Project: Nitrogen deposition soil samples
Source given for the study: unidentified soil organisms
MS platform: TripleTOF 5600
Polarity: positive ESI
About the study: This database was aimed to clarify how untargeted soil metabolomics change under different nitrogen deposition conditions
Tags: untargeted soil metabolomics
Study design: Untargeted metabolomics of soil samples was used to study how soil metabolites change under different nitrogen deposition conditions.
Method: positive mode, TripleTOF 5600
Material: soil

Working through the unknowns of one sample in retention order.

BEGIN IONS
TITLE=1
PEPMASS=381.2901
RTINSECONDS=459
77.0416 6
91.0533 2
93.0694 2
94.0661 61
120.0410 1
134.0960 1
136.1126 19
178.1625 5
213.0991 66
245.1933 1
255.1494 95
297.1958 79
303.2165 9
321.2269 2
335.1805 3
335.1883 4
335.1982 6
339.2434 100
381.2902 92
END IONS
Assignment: Tentatively 1,3-bis[2,6-di(propan-2-yl)phenyl]urea, CC(C)c1cccc(C(C)C)c1NC(=O)Nc1c(C(C)C)cccc1C(C)C or a related isomer (C25H36N2O, [M+H]+). Class: Benzene and substituted derivatives.
Possible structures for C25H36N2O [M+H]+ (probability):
  1,3-bis[2,6-di(propan-2-yl)phenyl]urea, CC(C)c1cccc(C(C)C)c1NC(=O)Nc1c(C(C)C)cccc1C(C)C: 0.37
  other: 0.63
Peaks:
  94.0661 C6H8N+
  136.1126 C9H14N+
  255.1494 C16H19N2O+
  297.1958 C19H25N2O+ (loss of C6H12)
  339.2434 C22H31N2O+ (loss of C3H6)
  381.2902 C25H37N2O+ (precursor)

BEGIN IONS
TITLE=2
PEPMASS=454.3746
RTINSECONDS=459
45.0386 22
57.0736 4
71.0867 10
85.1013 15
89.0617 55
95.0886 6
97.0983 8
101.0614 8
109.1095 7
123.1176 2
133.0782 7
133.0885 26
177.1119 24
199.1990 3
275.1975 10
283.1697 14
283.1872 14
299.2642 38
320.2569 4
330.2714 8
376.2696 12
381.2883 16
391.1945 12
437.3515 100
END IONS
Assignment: Best ion formula, uncertain: C23H52NO7+.

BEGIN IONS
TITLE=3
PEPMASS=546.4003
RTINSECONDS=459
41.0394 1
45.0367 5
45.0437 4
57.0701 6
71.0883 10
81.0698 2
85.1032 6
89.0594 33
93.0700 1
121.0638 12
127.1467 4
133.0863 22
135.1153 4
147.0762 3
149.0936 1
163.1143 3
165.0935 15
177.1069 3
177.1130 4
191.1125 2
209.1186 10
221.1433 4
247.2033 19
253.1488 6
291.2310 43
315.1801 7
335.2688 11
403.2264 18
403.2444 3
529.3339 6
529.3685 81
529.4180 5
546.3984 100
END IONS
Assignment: The ion is C29H56NO8+. This scan alone may not settle the call.

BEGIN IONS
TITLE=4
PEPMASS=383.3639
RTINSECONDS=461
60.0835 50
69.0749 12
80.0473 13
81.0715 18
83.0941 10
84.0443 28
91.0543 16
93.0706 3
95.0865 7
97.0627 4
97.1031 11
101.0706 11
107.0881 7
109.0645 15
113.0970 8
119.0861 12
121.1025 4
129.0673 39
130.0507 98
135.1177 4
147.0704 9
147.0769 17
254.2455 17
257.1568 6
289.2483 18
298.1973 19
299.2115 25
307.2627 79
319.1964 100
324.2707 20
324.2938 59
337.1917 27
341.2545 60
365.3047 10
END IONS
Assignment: Small ions: 130.0507 C5H8NO3+, 119.0861 C9H11+, 113.0970 C7H13O+, 101.0706 C4H9N2O+, 95.0865 C7H11+, 91.0543 C7H7+, 84.0443 C4H6NO+. Often a marker: 91.0543 (benzyl or tropylium), 84.0443 (glutamate or glutamine fragment); isomers are possible.

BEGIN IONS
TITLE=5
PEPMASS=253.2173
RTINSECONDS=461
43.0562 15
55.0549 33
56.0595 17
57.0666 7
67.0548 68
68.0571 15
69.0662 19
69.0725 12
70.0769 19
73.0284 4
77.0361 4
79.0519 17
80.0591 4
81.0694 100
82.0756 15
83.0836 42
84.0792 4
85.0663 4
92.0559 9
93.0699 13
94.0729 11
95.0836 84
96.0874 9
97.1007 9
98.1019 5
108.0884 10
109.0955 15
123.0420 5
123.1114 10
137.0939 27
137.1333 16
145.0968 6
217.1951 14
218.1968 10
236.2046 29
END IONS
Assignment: C16H29O2+; most likely C16H28O2 as [M+H]+. No structure assigned. Much of the strong signal is not assigned to this ion.

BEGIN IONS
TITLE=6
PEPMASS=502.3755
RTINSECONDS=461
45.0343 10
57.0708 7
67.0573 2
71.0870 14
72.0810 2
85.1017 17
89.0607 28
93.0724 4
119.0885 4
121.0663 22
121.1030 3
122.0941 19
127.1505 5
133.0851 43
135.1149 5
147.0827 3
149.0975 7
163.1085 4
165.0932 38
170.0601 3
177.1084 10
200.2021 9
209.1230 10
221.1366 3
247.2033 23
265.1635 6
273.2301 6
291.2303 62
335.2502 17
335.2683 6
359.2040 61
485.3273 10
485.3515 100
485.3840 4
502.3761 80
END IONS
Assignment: Best ion formula, uncertain: C27H52NO7+. This scan alone may not settle the call.

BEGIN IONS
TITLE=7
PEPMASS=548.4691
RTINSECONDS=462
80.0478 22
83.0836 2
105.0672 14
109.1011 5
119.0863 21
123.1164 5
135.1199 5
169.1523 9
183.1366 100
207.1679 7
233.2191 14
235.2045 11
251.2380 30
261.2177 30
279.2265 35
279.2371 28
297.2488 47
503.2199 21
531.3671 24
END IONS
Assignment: Small ions: 123.1164 C9H15+, 119.0863 C9H11+.

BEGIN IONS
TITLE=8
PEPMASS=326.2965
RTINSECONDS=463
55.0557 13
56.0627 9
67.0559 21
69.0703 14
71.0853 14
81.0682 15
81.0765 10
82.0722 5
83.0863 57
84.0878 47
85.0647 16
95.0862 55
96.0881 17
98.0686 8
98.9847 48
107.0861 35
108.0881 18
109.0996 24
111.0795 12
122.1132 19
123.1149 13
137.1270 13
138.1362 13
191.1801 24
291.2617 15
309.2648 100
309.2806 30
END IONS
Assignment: Small ions: 107.0861 C8H11+, 95.0862 C7H11+, 83.0863 C6H11+, 71.0853 C5H11+, 69.0703 C5H9+.

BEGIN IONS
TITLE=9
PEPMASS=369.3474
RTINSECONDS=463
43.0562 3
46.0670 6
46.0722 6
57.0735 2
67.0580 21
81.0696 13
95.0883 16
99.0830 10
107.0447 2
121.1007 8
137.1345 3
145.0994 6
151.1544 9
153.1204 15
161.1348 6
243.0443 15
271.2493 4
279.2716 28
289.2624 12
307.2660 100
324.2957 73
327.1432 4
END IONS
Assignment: Small ions: 121.1007 C9H13+, 81.0696 C6H9+.

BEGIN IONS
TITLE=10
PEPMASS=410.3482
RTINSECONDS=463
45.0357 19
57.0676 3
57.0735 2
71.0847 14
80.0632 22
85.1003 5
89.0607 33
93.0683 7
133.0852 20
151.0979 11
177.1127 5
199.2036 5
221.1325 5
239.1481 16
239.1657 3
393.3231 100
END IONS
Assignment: Tentatively 2-[2-[2-[2-(2-undecoxyethoxy)ethoxy]ethoxy]ethoxy]ethanol, CCCCCCCCCCCOCCOCCOCCOCCOCCO or a related isomer (C21H44O6, [M+NH4]+). Class: Organooxygen compounds.
Possible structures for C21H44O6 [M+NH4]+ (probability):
  2-[2-[2-[2-(2-undecoxyethoxy)ethoxy]ethoxy]ethoxy]ethanol, CCCCCCCCCCCOCCOCCOCCOCCOCCO: 0.52
  CC(C)CCCCCCCCOCCOCCOCCOCCOCCO: 0.06
  CCCCCCCC(C)CCOCCOCCOCCOCCOCCO: 0.05
  CCC(C)CCCCCCCOCCOCCOCCOCCOCCO: 0.05
  other: 0.32
Peaks:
  71.0847 C5H11+
  85.1003 C6H13+
  151.0979 C9H13NO+•
  239.1481 C10H23O6+
  393.3231 C21H45O6+ (loss of NH3)

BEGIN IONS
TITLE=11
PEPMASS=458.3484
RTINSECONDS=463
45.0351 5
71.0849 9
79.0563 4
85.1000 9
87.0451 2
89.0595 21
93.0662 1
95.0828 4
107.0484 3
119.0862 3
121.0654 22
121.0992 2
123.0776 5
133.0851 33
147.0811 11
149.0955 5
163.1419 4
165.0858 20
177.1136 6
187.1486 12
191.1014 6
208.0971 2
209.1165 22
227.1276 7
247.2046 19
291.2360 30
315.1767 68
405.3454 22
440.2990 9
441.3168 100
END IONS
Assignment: The ion is C25H48NO6+.

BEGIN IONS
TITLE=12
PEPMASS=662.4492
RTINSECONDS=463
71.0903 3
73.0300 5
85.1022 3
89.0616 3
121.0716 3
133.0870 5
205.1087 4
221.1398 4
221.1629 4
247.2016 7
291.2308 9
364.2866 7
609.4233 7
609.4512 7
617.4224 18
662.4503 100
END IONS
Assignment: Best ion formula, uncertain: C34H64NO11+. This spectrum alone may not be enough to confirm it.
Peaks:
  85.1022 C6H13+
  133.0870 C6H13O3+
  205.1087 C9H17O5+
  221.1398 C10H21O5+
  291.2308 C19H31O2+
  364.2866 C22H38NO3+
  609.4233 C31H61O11+ (loss of C3H3N)
  617.4224 C33H61O10+ (loss of CH3NO)
  662.4503 C34H64NO11+ (precursor)

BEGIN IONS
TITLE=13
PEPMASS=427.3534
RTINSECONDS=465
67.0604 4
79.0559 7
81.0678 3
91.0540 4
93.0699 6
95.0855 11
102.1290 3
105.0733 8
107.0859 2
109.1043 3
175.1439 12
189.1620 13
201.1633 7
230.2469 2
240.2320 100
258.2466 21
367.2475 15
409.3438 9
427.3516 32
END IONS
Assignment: Best ion formula, uncertain: C24H47N2O4+. This scan alone may not settle the call.
Peaks:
  91.0540 C7H7+
  93.0699 C7H9+
  95.0855 C7H11+
  175.1439 C8H19N2O2+
  201.1633 C15H21+
  240.2320 C15H30NO+
  409.3438 C24H45N2O3+ (loss of H2O)
  427.3516 C24H47N2O4+ (precursor)

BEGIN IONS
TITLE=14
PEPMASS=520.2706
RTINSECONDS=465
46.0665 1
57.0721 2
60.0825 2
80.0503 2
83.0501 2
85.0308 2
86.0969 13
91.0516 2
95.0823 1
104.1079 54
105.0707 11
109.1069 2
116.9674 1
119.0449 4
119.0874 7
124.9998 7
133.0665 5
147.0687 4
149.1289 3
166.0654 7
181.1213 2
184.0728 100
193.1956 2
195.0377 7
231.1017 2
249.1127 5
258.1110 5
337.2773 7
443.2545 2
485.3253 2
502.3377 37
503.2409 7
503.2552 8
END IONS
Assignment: Small ions: 105.0707 C8H9+, 104.1079 C5H14NO+, 86.0969 C5H12N+. Often a marker: 104.1079 (choline); isomers are possible.

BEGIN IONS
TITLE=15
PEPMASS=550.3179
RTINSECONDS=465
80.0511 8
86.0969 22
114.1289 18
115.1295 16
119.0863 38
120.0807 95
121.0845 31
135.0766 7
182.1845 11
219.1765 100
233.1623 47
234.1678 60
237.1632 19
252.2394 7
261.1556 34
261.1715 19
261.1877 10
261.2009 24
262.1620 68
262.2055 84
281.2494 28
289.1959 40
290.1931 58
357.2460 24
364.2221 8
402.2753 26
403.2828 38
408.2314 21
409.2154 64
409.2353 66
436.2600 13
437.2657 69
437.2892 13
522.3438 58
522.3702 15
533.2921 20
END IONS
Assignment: Precursor loses NH3 to 533.2921. Small ions: 120.0807 C8H10N+, 119.0863 C9H11+, 114.1289 C7H16N+, 86.0969 C5H12N+. Often a marker: 120.0807 (phenylalanine immonium), 86.0969 (leucine or isoleucine immonium); isomers are possible.

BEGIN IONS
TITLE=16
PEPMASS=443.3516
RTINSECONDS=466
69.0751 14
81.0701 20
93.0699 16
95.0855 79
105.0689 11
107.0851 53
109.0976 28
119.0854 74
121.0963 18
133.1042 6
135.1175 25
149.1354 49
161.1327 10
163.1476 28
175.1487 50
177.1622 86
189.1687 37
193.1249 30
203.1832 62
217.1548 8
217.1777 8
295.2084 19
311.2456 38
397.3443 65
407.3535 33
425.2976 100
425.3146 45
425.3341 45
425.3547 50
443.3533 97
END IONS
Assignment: C29H47O3+; most likely C29H46O3 as [M+H]+. No structure assigned.
